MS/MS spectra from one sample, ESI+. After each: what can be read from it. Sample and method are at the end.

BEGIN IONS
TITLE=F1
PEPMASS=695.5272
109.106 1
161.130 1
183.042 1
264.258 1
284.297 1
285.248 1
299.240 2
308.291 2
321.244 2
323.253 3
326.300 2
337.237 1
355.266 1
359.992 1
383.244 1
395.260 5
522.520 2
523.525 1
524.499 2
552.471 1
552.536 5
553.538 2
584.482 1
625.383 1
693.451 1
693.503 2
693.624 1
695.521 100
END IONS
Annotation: Best ion formula, uncertain: C42H72NaO6+. A better scan would help confirm this. RT = 874 s

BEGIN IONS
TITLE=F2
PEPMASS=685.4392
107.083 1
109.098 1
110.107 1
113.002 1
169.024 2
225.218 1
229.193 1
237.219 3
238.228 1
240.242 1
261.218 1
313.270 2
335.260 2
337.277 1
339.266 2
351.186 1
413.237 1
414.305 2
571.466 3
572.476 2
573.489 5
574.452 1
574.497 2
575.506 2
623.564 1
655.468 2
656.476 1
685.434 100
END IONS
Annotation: Composition C42H63NaO4P+; not identified further. This ion alone may not settle the call. RT = 937 s

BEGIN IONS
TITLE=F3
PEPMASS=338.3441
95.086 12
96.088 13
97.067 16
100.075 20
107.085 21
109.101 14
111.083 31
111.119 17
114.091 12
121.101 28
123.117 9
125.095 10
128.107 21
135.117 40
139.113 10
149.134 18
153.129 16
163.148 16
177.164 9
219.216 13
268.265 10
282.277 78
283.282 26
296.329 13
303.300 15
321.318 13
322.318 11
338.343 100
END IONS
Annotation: Composition C22H44NO+; not identified further. A better scan would help confirm this. RT = 820 s

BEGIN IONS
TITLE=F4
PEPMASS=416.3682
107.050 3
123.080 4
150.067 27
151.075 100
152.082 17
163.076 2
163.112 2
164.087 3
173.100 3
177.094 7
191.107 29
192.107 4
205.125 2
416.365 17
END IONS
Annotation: Candidate ion formulas, none certain: C24H51NO2P+ (score 0.13, explains 59%). RT = 962 s

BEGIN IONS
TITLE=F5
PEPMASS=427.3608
97.103 7
133.106 10
139.078 10
149.095 18 C10H13O+
153.093 7
159.084 8
161.091 8
163.115 12
165.089 62
170.110 7
175.079 9
177.094 19
185.148 7
187.112 7 C13H15O+
188.125 6
199.026 6
202.096 8
203.106 100 C13H15O2+
204.107 12
205.077 8
216.111 7
231.138 12 C15H19O2+
235.097 8
237.105 8
265.105 6
269.136 7
399.338 6
411.330 6
END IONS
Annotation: Best ion formula, uncertain: C29H47O2+. RT = 979 s

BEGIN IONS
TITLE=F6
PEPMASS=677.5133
95.089 2
122.096 2 C8H12N+
125.022 2
128.029 5
184.074 3
191.067 3 C6H11N2O5+
209.052 2 C7H10N2NaO4+
299.049 2
348.221 2
348.253 4
391.287 2
417.268 2
435.282 25 C22H40N2NaO5+
436.281 6
437.296 3
448.306 2 C24H43NNaO5+
544.473 3 C35H62NO3+
551.337 3
590.414 2
590.478 20
591.483 6
592.481 3
616.528 3
659.499 7 C37H68N2NaO6+ (loss of H2O)
661.489 2
675.472 3
675.549 2
677.509 100 precursor
END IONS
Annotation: C37H70N2NaO7+; most likely C37H70N2O7 as [M+Na]+. No structure assigned. RT = 957 s.
Chance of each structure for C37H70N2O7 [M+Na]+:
CC(C)CCCCCCCCCCCC(=O)OC(CCCCCCCCCCCC(C)C)CC(=O)NCC(=O)NC(CO)C(=O)O, p=0.40
CCCCCCCCCCCCCCCC(=O)OC(CCCCCCCCCCCCCC)C(=O)NCC(=O)NC(CO)C(=O)O, p=0.05
CCCC(C)CCCCCCCCCC(CC(=O)NCC(=O)NC(CO)C(=O)O)OC(=O)CCCCCCCCCCCC(C)C, p=0.03
something else, p=0.52

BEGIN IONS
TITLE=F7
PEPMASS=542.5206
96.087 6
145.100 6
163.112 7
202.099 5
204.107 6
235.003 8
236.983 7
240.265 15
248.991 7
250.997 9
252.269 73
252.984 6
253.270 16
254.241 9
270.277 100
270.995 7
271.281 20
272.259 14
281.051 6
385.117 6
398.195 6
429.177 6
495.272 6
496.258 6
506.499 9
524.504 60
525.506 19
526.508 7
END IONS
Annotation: Best ion formula, uncertain: C33H68NO4+. RT = 963 s

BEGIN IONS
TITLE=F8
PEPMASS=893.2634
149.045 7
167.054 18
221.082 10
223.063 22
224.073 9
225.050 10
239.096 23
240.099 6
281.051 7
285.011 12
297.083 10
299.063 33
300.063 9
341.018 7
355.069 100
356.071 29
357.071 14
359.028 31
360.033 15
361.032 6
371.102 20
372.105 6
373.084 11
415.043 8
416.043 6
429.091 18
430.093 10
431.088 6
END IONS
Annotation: Reads as siloxane background ion. RT = 974 s

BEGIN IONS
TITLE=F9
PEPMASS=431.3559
107.086 10 C8H11+
121.101 16 C9H13+
137.060 16 C8H9O2+
149.095 12 C10H13O+
151.074 28
161.057 10
161.095 13 C11H13O+
163.080 10
163.109 11
165.057 15
165.091 100 C10H13O2+
166.093 15
167.071 94 C9H11O3+
168.074 12
175.114 16
177.091 25 C11H13O2+
178.094 12
179.072 12
189.092 14 C12H13O2+
189.128 11 C13H17O+
190.095 10
191.108 38 C12H15O2+
192.113 12
203.144 12
205.120 22
207.099 22
207.134 13
219.138 16 C14H19O2+
END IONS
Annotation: Best ion formula, uncertain: C28H47O3+. A better scan would help confirm this. RT = 943 s

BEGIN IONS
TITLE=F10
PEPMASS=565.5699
109.097 5
137.098 7
163.115 3
165.122 4
189.041 5
191.069 4
196.132 3
206.049 3
252.263 5
264.268 4 C18H34N+
281.295 11 C18H37N2+
282.073 4
282.280 98 C18H36NO+
283.288 22
284.279 5
299.309 9
300.308 6
309.330 17
310.221 4
310.262 7
310.310 100 C20H40NO+
311.310 22
312.330 3
327.281 3
327.339 16
499.818 4
510.470 4
550.528 6
END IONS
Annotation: Likely N-[2-(hexadecanoylamino)ethyl]octadecanamide, CCCCCCCCCCCCCCCCCC(=O)NCCNC(=O)CCCCCCCCCCCCCCC or a close isomer (C36H72N2O2, [M+H]+). Likely class: Fatty Acyls. A better scan would help confirm this. RT = 896 s.
Chance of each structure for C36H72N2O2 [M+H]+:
N-[2-(hexadecanoylamino)ethyl]octadecanamide, CCCCCCCCCCCCCCCCCC(=O)NCCNC(=O)CCCCCCCCCCCCCCC, p=0.74
something else, p=0.26

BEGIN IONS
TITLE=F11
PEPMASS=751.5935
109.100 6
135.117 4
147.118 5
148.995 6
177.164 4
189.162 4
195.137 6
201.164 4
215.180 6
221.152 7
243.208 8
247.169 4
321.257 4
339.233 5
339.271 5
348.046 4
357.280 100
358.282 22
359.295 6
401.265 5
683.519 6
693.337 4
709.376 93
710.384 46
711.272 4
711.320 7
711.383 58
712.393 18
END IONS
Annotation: Best ion formula, uncertain: C48H79O6+. A better scan would help confirm this. Much of the strong signal is not assigned to this ion. RT = 905 s

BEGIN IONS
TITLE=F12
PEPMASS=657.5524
121.102 5 C9H13+
135.118 6
145.102 6 C11H13+
147.117 6 C11H15+
149.133 9 C11H17+
161.131 7
175.147 8
181.162 5
191.178 5
201.162 9
221.155 5 C14H21O2+
229.196 8 C17H25+
243.212 13 C18H27+
247.171 6
247.240 7
249.184 9 C16H25O2+
261.153 6
261.187 9
263.199 6
265.257 12
283.262 5 C18H35O2+
339.259 7
357.227 7
357.280 100 C24H37O2+
358.283 31
375.251 33 C23H35O4+
401.267 55 C25H37O4+
402.272 21
END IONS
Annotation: C42H73O5+; most likely C42H72O5 as [M+H]+. No structure assigned. Likely class: Steroids and steroid derivatives. A better scan would help confirm this. RT = 883 s.
Chance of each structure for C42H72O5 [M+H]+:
CCCCCCCCC=CCCCCCCCC(=O)OC1CCC2(C)C(CCC3C2CC(O)C2(C)C(C(C)CCC(=O)O)CCC32)C1, p=0.12
CCCCCCCCC=CCCCCCCCC(=O)OC1CCC2(C)C(C1)CC(O)C1C2CCC2(C)C(C(C)CCC(=O)O)CCC12 (in silico), p=0.09
CCCCCCCCC=CCCCCCCCC(=O)OC1CC2CC(O)CCC2(C)C2CCC3(C)C(C(C)CCC(=O)O)CCC3C12, p=0.04
something else, p=0.75

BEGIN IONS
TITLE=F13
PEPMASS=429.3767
109.102 2
135.080 4 C9H11O+
137.095 5
149.099 9
159.119 4
163.112 13 C11H15O+
164.082 10
165.091 100 C10H13O2+
166.094 5
173.099 3
173.129 2
175.114 5
177.092 17
187.109 3
189.126 3
191.105 16
191.146 2
192.111 3
201.129 3
203.111 2
203.142 2
204.112 3
205.123 19 C13H17O2+
206.125 3
219.136 7
233.154 5 C15H21O2+
303.230 3
429.374 7 precursor
END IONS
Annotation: Composition C29H49O2+; not identified further. A better scan would help confirm this. RT = 990 s.
Chance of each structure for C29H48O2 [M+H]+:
C=C(C)CCCC(C)CCCC(C)CCCC1(C)CCc2c(C)c(O)c(C)c(C)c2O1, p=0.30
C=C(C)C(CCC(C)CCCC(C)C)CCC1(C)CCc2c(C)c(O)c(C)c(C)c2O1, p=0.03
something else, p=0.67

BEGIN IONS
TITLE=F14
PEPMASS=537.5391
281.296 14 C18H37N2+
282.280 100 C18H36NO+
283.283 16
299.308 10
300.308 4
535.259 2
END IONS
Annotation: [M+H]+ of C34H68N2O2; a weak lead is N-[2-(hexadecanoylamino)ethyl]hexadecanamide, CCCCCCCCCCCCCCCC(=O)NCCNC(=O)CCCCCCCCCCCCCCC or something close to it. RT = 911 s.
Chance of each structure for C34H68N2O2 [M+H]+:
N-[2-(hexadecanoylamino)ethyl]hexadecanamide, CCCCCCCCCCCCCCCC(=O)NCCNC(=O)CCCCCCCCCCCCCCC, p=0.49
something else, p=0.51

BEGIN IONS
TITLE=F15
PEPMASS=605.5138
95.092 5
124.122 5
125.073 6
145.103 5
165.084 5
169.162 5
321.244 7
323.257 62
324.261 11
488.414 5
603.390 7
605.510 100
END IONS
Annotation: C36H70NaO5+; most likely C36H70O5 as [M+Na]+. No structure assigned. This ion alone may not settle the call. RT = 985 s

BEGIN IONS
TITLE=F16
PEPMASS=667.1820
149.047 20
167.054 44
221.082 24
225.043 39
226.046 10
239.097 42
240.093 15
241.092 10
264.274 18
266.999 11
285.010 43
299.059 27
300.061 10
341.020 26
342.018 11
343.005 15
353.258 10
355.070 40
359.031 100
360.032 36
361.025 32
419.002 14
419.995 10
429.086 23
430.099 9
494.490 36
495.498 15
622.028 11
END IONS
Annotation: Reads as siloxane background ion. RT = 865 s

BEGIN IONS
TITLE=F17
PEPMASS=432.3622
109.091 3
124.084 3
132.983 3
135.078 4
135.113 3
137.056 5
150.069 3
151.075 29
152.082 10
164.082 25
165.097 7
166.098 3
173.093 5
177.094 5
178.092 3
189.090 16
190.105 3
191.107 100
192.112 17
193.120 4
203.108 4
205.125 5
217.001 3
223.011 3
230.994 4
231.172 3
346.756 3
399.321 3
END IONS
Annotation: Low-mass fragments fit 152.082 C7H10N3O+. Candidate ion formulas, none certain: C26H46N3O2+ (score 0.18, explains 52%). RT = 831 s

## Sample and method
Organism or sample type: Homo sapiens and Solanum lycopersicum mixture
Instrument: maXis
Run details: extract: 70/30 methanol/water, SPE Oasis HLB; serum percent: 25; material: mixture of human serum (NIST SRM 1950), human fecal extracts and tomato seedling extract
Title: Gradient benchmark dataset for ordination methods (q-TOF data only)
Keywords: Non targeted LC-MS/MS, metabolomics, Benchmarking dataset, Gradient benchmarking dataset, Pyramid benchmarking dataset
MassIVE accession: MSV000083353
